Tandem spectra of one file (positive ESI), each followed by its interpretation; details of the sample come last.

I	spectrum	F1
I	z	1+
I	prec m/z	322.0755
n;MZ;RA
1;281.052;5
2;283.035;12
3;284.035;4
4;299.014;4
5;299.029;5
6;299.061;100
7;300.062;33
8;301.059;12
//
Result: Likely siloxane background ion. tR 7.0 min.

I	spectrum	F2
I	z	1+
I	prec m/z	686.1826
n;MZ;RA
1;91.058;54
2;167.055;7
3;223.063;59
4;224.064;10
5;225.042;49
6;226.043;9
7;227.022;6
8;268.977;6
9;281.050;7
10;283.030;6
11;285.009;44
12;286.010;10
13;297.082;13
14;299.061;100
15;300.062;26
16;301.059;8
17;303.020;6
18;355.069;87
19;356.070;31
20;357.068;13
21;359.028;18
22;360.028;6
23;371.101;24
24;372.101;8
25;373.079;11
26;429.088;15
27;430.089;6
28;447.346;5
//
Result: Likely siloxane background ion. tR 6.7 min.

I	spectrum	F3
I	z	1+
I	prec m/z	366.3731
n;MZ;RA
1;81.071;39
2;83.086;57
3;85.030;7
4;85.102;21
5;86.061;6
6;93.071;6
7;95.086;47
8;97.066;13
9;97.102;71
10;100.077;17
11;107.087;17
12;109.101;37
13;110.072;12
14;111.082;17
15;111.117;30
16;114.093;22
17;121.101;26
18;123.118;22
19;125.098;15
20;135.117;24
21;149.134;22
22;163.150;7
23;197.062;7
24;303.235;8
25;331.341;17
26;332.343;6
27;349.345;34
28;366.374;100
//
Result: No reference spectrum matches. Tentative formulas, best first: C24H48NO+ (score 0.67, explains 47%). Top candidate: [M+H]+ of C24H47NO. If C24H48NO+: fragment formulas: 135.117 C10H15+, 121.101 C9H13+, 111.117 C8H15+, 109.101 C8H13+, 97.102 C7H13+, 95.086 C7H11+, 93.071 C7H9+, 83.086 C6H11+. tR 6.6 min.

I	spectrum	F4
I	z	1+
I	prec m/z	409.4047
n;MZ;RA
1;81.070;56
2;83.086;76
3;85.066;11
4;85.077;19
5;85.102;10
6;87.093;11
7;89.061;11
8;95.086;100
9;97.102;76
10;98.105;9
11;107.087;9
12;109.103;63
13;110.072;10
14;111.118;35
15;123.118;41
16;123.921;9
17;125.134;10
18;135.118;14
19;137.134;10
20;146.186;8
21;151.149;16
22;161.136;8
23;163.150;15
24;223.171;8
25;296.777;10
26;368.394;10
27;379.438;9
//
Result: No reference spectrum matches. Tentative formulas, best first: C27H53O2+ (score 0.67, explains 41%). Top candidate: [M+H]+ of C27H52O2. If C27H53O2+: peaks explained: 151.149 C11H19+, 137.134 C10H17+, 125.134 C9H17+, 97.102 C7H13+, 95.086 C7H11+, 83.086 C6H11+, 81.070 C6H9+. tR 6.5 min.

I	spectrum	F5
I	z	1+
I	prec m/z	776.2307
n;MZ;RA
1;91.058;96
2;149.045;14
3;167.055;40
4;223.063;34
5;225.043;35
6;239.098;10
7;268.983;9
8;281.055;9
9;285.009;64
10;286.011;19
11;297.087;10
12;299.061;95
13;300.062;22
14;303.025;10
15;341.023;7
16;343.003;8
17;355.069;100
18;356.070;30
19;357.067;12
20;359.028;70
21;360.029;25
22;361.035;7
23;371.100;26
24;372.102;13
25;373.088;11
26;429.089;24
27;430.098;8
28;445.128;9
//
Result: Likely siloxane background ion. tR 6.9 min.

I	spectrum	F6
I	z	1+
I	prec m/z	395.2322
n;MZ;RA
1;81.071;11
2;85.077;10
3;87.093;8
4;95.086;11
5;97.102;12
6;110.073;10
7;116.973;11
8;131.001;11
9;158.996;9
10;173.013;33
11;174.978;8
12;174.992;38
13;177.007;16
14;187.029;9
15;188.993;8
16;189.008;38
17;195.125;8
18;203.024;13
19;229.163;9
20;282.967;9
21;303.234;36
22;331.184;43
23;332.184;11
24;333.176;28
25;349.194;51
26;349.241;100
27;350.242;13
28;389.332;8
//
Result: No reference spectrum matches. Formula: undetermined. By mass alone: 95.086 C7H11+, 81.071 C6H9+. tR 6.8 min.

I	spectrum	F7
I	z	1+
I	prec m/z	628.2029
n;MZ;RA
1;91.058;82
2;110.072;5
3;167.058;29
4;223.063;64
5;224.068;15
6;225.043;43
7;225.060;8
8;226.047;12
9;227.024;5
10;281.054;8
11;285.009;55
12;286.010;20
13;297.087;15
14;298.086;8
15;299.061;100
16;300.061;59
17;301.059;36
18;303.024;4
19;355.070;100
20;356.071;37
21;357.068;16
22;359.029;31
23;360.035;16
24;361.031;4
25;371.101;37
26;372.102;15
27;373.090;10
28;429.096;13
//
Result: Likely siloxane background ion. tR 6.8 min.

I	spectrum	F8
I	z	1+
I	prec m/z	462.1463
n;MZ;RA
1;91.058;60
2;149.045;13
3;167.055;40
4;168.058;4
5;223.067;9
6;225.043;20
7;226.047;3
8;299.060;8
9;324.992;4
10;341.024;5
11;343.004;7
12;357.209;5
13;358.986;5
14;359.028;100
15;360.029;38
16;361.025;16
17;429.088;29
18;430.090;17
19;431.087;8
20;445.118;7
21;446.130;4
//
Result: Likely siloxane background ion. tR 6.5 min.

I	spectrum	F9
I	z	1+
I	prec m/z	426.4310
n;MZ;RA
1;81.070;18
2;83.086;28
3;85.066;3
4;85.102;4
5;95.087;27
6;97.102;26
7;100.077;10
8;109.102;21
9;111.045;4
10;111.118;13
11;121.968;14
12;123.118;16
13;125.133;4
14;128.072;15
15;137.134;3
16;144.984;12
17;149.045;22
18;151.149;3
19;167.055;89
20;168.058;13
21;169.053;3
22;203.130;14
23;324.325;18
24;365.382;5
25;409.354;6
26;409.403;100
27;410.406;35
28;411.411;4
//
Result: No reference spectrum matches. Formula: undetermined. By mass alone: 109.102 C8H13+, 97.102 C7H13+, 83.086 C6H11+, 81.070 C6H9+. tR 6.5 min.

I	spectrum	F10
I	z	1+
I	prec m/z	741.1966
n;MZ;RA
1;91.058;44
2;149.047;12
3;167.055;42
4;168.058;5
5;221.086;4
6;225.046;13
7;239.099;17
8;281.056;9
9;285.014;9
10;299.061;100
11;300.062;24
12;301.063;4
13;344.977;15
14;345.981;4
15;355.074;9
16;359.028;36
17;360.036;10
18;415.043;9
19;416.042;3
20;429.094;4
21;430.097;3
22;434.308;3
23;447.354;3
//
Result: Likely siloxane background ion. tR 6.4 min.

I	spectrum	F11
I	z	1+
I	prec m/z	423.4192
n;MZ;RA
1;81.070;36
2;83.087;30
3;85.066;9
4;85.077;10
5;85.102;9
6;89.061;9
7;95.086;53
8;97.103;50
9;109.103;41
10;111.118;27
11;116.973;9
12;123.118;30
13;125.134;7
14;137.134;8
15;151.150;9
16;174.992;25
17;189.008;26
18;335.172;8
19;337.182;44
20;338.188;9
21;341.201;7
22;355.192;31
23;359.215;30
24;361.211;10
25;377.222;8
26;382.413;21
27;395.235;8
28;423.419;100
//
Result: Tentative composition C28H55O2+. tR 6.8 min.

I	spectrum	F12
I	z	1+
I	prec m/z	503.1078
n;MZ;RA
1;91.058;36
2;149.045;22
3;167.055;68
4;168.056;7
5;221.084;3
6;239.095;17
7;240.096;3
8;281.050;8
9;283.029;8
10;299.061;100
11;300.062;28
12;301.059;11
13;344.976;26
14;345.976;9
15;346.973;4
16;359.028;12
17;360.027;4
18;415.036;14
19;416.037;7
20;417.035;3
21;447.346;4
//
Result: Likely siloxane background ion. tR 7.0 min.

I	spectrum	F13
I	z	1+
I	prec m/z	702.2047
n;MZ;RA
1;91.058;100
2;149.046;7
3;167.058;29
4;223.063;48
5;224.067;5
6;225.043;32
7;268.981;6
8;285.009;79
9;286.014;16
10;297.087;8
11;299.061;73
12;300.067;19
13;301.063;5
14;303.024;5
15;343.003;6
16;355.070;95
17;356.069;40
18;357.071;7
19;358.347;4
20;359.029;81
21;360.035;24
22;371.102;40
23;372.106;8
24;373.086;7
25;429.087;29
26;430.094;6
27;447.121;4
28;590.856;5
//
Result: Likely siloxane background ion. tR 6.9 min.

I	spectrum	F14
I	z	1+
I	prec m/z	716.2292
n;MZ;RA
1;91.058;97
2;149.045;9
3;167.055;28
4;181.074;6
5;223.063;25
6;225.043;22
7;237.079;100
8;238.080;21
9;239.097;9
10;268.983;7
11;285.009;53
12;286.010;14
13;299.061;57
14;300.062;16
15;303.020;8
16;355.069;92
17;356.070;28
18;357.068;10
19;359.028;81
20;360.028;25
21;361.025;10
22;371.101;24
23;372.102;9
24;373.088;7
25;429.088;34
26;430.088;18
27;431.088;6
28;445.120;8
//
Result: Likely siloxane background ion. tR 6.7 min.

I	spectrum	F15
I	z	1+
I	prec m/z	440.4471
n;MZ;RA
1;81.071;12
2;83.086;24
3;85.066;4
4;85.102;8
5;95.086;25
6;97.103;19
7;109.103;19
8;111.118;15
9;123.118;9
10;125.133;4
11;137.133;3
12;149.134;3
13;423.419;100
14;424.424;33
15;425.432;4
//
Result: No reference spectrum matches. Formula: undetermined. By mass alone: 95.086 C7H11+, 85.102 C6H13+, 83.086 C6H11+. tR 6.8 min.

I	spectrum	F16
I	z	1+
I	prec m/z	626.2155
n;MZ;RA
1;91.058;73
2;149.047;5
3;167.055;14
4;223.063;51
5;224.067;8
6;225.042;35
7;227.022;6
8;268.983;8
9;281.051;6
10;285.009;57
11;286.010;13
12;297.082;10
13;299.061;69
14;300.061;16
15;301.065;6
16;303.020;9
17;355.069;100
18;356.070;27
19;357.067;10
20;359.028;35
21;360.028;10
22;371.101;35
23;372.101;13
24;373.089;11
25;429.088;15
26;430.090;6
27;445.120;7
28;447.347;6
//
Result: Likely siloxane background ion. tR 6.7 min.

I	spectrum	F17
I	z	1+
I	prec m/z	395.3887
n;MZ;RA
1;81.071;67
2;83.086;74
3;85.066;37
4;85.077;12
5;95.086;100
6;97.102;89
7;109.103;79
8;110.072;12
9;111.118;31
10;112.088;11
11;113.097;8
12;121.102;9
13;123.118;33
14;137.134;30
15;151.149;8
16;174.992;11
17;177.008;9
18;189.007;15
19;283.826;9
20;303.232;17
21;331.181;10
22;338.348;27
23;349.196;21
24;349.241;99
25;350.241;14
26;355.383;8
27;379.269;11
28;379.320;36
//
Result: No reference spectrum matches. Formula: undetermined. By mass alone: 121.102 C9H13+, 97.102 C7H13+, 95.086 C7H11+, 85.077 C4H9N2+, 83.086 C6H11+, 81.071 C6H9+. tR 6.5 min.

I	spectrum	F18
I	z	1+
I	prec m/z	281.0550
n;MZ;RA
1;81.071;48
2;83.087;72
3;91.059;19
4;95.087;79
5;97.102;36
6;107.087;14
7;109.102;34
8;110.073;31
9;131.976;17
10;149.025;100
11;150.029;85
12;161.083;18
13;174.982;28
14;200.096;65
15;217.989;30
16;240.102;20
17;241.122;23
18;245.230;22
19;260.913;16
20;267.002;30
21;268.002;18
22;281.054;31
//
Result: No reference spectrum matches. Formula: undetermined. tR 7.0 min.

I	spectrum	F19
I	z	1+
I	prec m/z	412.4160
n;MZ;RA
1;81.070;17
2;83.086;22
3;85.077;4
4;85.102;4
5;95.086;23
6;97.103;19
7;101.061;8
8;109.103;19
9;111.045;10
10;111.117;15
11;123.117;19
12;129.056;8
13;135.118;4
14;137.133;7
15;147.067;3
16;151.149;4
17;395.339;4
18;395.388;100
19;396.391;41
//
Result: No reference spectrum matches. Formula: undetermined. By mass alone: 137.133 C10H17+, 123.117 C9H15+, 111.117 C8H15+, 95.086 C7H11+, 83.086 C6H11+, 81.070 C6H9+. tR 6.4 min.

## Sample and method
MS platform: Q Exactive
Study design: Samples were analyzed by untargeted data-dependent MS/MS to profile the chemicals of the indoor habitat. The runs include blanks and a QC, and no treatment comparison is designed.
This injection: run type: blank
Dataset: MS Human Habitat Group 4
Accession: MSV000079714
